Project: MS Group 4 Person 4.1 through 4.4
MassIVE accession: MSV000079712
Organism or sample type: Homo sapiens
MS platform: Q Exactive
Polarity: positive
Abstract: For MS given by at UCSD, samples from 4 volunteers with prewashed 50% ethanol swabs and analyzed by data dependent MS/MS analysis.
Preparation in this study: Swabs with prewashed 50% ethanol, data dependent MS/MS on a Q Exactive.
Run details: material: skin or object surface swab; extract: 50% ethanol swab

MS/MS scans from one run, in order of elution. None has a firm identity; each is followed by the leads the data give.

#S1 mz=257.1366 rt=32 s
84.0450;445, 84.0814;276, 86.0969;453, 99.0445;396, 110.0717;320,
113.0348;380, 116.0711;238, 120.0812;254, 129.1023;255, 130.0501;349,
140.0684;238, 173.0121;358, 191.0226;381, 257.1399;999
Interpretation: By mass alone: 129.1023 C6H13N2O+, 120.0812 C8H10N+, 86.0969 C5H12N+, 84.0814 C5H10N+, 84.0450 C4H6NO+.

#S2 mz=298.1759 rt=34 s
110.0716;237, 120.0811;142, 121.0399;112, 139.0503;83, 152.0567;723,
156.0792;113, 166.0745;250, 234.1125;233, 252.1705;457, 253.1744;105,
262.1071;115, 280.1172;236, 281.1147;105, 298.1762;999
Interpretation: Losses from the precursor: CH2O2 to 252.1705. By mass alone: 139.0503 C6H7N2O2+, 120.0811 C8H10N+.

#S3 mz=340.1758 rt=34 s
110.0716;118, 116.0710;105 [C5H10NO2+], 120.0810;999 [C8H10N+], 121.0397;36, 121.0843;84,
136.0758;86 [C8H10NO+], 139.0502;55, 140.0682;46, 149.0595;34, 156.0769;72,
166.0862;864 [C9H12NO2+], 167.0899;95, 173.0923;49, 182.0811;41 [C9H12NO3+]
Interpretation: Best ion formula, uncertain: C17H26NO6+. (p = 0.65)

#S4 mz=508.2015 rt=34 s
103.0556;33, 120.0810;999 [C8H10N+], 121.0843;96, 133.0609;163, 149.0617;33,
166.0863;960 [C9H12NO2+], 167.0897;105, 183.1156;31
Interpretation: Best ion formula, uncertain: C21H34NO13+. Another ion of the same compound would help confirm this. (p = 0.51)

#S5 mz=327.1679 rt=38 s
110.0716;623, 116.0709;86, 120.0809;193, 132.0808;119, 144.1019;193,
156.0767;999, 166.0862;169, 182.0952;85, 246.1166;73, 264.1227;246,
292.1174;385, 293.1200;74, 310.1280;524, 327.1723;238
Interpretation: By mass alone: 156.0767 C6H10N3O2+, 144.1019 C7H14NO2+, 132.0808 C9H10N+, 120.0809 C8H10N+, 116.0709 C5H10NO2+.

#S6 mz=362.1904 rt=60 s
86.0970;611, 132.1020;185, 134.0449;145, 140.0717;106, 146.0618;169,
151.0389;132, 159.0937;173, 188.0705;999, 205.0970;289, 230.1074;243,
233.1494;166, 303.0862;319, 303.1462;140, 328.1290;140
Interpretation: Losses from the precursor: C5H7NO3 to 233.1494. By mass alone: 132.1020 C6H14NO2+, 86.0970 C5H12N+.

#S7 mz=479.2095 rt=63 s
146.0618;63, 152.0316;52 [C5H7NNaO3+], 159.0765;69 [C6H11N2O3+], 176.1028;52 [C6H14N3O3+], 188.0704;359 [C11H10NO2+],
189.0766;35, 205.0970;147 [C11H13N2O2+], 251.0635;37, 251.0758;49, 251.1001;999 [C10H16N2NaO4+],
251.1383;40, 252.1039;116
Interpretation: Best ion formula, uncertain: C20H32N4NaO8+. (p = 0.50)

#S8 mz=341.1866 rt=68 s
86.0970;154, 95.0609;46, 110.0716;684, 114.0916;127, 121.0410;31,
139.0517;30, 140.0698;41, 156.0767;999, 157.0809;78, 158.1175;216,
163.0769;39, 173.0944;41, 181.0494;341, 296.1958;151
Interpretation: By mass alone: 158.1175 C8H16NO2+, 114.0916 C6H12NO+, 86.0970 C5H12N+.

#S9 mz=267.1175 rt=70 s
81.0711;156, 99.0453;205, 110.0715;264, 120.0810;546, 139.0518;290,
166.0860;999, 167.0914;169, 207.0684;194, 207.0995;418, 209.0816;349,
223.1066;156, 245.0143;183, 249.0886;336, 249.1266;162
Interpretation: By mass alone: 120.0810 C8H10N+.

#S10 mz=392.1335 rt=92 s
120.0809;60, 123.0442;155 [C7H7O2+], 139.0389;125 [C7H7O3+], 147.0438;66 [C9H7O2+], 149.0232;834 [C8H5O3+],
150.0266;130, 151.0388;691 [C8H7O3+], 152.0422;76, 165.0545;61 [C9H9O3+], 167.0339;87 [C8H7O4+],
181.0493;75 [C9H9O4+], 285.0754;55 [C16H13O5+], 303.0858;999 [C16H15O6+ (loss of C3H7NO2)], 304.0892;209
Interpretation: C19H22NO8+; most likely C19H18O8 as [M+NH4]+. No structure assigned. (p = 0.89)

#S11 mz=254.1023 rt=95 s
109.0651;38, 110.0718;37, 119.0491;46 [C8H7O+], 123.0443;43 [C7H7O2+], 136.0757;999 [C8H10NO+ tyrosine immonium],
137.0793;97, 165.0548;89 [C9H9O3+ (loss of C3H7NO2)], 182.0810;67 [C9H12NO3+ (loss of C3H4O2)], 194.1147;49, 208.0967;506 [C11H14NO3+ (loss of CH2O2)],
209.0999;88, 212.0898;37, 237.1104;47, 254.1044;51 [C12H16NO5+ precursor]
Interpretation: Likely N-Lactoyl-tyrosine (N-Lac-Tyr), CC(O)C(=O)NC(Cc1ccc(O)cc1)C(=O)O (C12H15NO5, [M+H]+). Class: Carboxylic acids and derivatives. (p = 0.86).
Ranked candidates for C12H15NO5 [M+H]+: 0.86 N-Lactoyl-tyrosine (N-Lac-Tyr), CC(O)C(=O)NC(Cc1ccc(O)cc1)C(=O)O; 0.14 something else

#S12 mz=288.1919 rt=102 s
86.0969;78 [C5H12N+], 113.0712;136 [C5H9N2O+], 123.0442;999 [C7H7O2+], 129.1022;79 [C6H13N2O+], 135.0441;100 [C8H7O2+],
139.0389;322 [C7H7O3+], 140.1068;78 [C8H14NO+], 143.1177;62 [C7H15N2O+], 151.0388;102 [C8H7O3+], 163.0388;222,
225.1596;339 [C12H21N2O2+ (loss of CH5NO2)], 253.1544;74 [C13H21N2O3+ (loss of H2O + NH3)], 271.1648;450 [C13H23N2O4+ (loss of NH3)], 272.1683;79
Interpretation: C13H26N3O4+; most likely C13H25N3O4 as [M+H]+. No structure assigned. Class: Carboxylic acids and derivatives. (p = 0.86).
Ranked candidates for C13H25N3O4 [M+H]+: 0.10 Citrulline-C7:0, CCCCCCC(=O)NC(CCCNC(N)=O)C(=O)O (in silico); 0.90 something else

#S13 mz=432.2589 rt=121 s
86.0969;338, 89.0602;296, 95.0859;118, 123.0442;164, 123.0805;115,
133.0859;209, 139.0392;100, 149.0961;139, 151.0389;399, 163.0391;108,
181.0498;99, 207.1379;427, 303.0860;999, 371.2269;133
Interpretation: By mass alone: 149.0961 C10H13O+, 139.0392 C7H7O3+, 133.0859 C6H13O3+, 123.0805 C8H11O+, 123.0442 C7H7O2+, 95.0859 C7H11+, 89.0602 C4H9O2+, 86.0969 C5H12N+.

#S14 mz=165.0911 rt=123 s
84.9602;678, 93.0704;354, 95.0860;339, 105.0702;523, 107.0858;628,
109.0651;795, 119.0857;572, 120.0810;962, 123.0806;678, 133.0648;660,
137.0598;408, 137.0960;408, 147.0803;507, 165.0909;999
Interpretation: Losses from the precursor: CH4O to 133.0648, C2H2O to 123.0806, CH2O2 to 119.0857, C2H4O2 to 105.0702. By mass alone: 123.0806 C8H11O+, 120.0810 C8H10N+, 119.0857 C9H11+, 109.0651 C7H9O+, 107.0858 C8H11+, 105.0702 C8H9+, 95.0860 C7H11+, 93.0704 C7H9+.

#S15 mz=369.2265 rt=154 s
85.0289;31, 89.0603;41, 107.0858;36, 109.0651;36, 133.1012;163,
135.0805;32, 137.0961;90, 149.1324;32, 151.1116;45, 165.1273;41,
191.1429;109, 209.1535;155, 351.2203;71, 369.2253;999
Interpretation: Ranked ion formulas (unconfirmed): C20H33O6+ 0.62. If C20H33O6+: fragment formulas: 209.1535 C13H21O2+, 191.1429 C13H19O+, 165.1273 C11H17O+, 151.1116 C10H15O+, 149.1324 C11H17+, 137.0961 C9H13O+, 135.0805 C9H11O+, 133.1012 C10H13+, 109.0651 C7H9O+, 107.0858 C8H11+, 89.0603 C4H9O2+, 85.0289 C4H5O2+.
